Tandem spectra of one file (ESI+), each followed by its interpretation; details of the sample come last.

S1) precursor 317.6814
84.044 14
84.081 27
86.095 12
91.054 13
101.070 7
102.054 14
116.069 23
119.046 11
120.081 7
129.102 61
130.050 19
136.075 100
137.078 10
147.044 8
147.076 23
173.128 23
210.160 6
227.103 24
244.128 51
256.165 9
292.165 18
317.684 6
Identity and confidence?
By mass alone: 116.069 C5H10NO2+, 102.054 C4H8NO2+, 101.070 C4H9N2O+, 91.054 C7H7+, 86.095 C5H12N+, 84.081 C5H10N+, 84.044 C4H6NO+. Often a marker: 84.081 (lysine or pipecolate immonium); isomers are possible. Retention 97 s.

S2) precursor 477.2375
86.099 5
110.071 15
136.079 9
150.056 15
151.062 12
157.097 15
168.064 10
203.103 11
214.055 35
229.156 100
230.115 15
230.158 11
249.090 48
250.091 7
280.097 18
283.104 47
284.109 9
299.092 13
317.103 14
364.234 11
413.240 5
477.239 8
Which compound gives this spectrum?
C20H37N4O7S+; most likely C20H36N4O7S as [M+H]+. No structure assigned. Retention 93 s.
Peaks:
  110.071 C5H8N3+
  136.079 C5H14NOS+
  150.056 C8H8NO2+
  157.097 C7H13N2O2+
  168.064 C8H10NO3+
  203.103 C8H15N2O4+
  229.156 C11H21N2O3+
  280.097 C9H18N3O5S+
  364.234 C17H34NO7+
  477.239 precursor

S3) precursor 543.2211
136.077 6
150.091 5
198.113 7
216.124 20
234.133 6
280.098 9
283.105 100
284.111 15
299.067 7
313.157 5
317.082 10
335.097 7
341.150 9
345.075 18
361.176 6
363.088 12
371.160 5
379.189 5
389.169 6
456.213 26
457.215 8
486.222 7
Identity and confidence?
Ion formula C28H32N4NaO6+; adduct and structure open. This scan alone may not settle the call. Retention 94 s.
Peaks:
  150.091 C9H12NO+
  198.113 C10H16NO3+
  216.124 C10H18NO4+
  234.133 C10H20NO5+
  280.098 C17H14NO3+
  317.082 C20H13O4+
  345.075 C21H13O5+
  363.088 C21H15O6+

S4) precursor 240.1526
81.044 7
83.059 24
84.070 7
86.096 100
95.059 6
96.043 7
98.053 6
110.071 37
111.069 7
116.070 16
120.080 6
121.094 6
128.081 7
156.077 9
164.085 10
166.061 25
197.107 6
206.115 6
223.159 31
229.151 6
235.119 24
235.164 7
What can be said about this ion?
By mass alone: 86.096 C5H12N+, 81.044 C4H5N2+. Often a marker: 86.096 (leucine or isoleucine immonium); isomers are possible. Retention 98 s.

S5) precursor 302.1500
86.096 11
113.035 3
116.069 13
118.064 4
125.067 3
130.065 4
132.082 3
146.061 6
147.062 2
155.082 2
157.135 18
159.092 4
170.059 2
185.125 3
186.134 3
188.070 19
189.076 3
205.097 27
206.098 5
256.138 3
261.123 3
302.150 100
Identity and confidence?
Tentatively prolyltryptophan, O=C(O)C(Cc1c[nH]c2ccccc12)NC(=O)C1CCCN1 or a related isomer (C16H19N3O3, [M+H]+). Likely class: Carboxylic acids and derivatives. Retention 97 s.
Peaks:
  86.096 C5H12N+
  113.035 C4H5N2O2+
  116.069 C5H10NO2+
  118.064 C8H8N+
  130.065 C9H8N+
  132.082 C9H10N+
  146.061 C9H8NO+
  155.082 C7H11N2O2+
  159.092 C10H11N2+
  170.059 C11H8NO+
  188.070 C11H10NO2+
  205.097 C11H13N2O2+ (loss of C5H7NO)
  261.123 C14H17N2O3+ (loss of C2H3N)
  302.150 precursor
Structure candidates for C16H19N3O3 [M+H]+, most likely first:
  prolyltryptophan, O=C(O)C(Cc1c[nH]c2ccccc12)NC(=O)C1CCCN1 (0.42)
  none of these (0.58)

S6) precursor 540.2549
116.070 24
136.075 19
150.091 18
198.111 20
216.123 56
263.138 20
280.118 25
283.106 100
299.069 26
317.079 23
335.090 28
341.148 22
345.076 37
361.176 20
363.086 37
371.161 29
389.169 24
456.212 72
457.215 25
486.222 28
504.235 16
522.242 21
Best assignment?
C25H38N3O10+; most likely C25H37N3O10 as [M+H]+. No structure assigned. Likely class: Carboxylic acids and derivatives. This scan alone may not settle the call. Retention 95 s.
Peaks:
  116.070 C5H10NO2+
  136.075 C8H10NO+
  150.091 C9H12NO+
  198.111 C10H16NO3+
  216.123 C10H18NO4+
  263.138 C14H19N2O3+
  280.118 C14H18NO5+
  283.106 C16H15N2O3+
  299.069 C8H15N2O10+
  341.148 C16H23NO7+•
  389.169 C20H25N2O6+
  456.212 C24H30N3O6+ (loss of CH8O4)
  486.222 C25H32N3O7+ (loss of 3 H2O)
  504.235 C25H34N3O8+ (loss of 2 H2O)
  522.242 C25H36N3O9+ (loss of H2O)
Structure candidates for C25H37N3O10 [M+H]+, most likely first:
  CC(C)C(NCC(=O)C(O)C(O)C(O)CO)C(=O)NC(Cc1ccc(O)cc1)C(=O)N1CCCC1C(=O)O (in silico) (0.12)
  CC(C)C(NC(=O)C(Cc1ccc(O)cc1)NCC(=O)C(O)C(O)C(O)CO)C(=O)N1CCCC1C(=O)O (in silico) (0.03)
  none of these (0.85)

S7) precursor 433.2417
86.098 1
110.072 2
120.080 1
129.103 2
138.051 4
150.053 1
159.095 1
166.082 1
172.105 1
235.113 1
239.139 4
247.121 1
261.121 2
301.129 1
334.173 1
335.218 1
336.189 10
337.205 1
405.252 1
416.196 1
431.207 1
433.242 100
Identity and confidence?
Tentative composition C20H34N4NaO5+. Another ion of the same compound would help confirm this. Retention 94 s.
Peaks:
  110.072 C5H8N3+
  129.103 C6H13N2O+
  172.105 C5H15N3NaO2+
  235.113 C17H15O+
  247.121 C17H15N2+
  433.242 precursor

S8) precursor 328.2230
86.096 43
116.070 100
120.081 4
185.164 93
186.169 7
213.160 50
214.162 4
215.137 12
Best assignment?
Tentatively Leu-Val-Pro, CC(C)CC(N)C(=O)NC(C(=O)N1CCCC1C(=O)O)C(C)C or a related isomer (C16H29N3O4, [M+H]+). Likely class: Carboxylic acids and derivatives. Retention 101 s.
Peaks:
  86.096 C5H12N+
  116.070 C5H10NO2+
  185.164 C10H21N2O+
  213.160 C11H21N2O2+
  215.137 C10H19N2O3+
Structure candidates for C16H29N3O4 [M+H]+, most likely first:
  Ile-Val-Pro, CCC(C)C(N)C(=O)NC(C(=O)N1CCCC1C(=O)O)C(C)C (0.10)
  Val-Ile-Pro, CCC(C)C(NC(=O)C(N)C(C)C)C(=O)N1CCCC1C(=O)O (0.08)
  Leu-Val-Pro, CC(C)CC(N)C(=O)NC(C(=O)N1CCCC1C(=O)O)C(C)C (0.06)
  Val-Leu-Pro, CC(C)CC(NC(=O)C(N)C(C)C)C(=O)N1CCCC1C(=O)O (0.04)
  none of these (0.72)

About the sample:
Source given for the study: Homo sapiens
Instrument: maXis
Extract: SPE, 100% methanol elution
Material: culture supernatant
Setting: anaerobic
Method: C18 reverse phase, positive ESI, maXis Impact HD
Strain: Bacteroides sp. 4 1 36
Medium: tryptic soy broth
Title: HMP cultures full set
Tags: bacteria, cultures, gut
Repository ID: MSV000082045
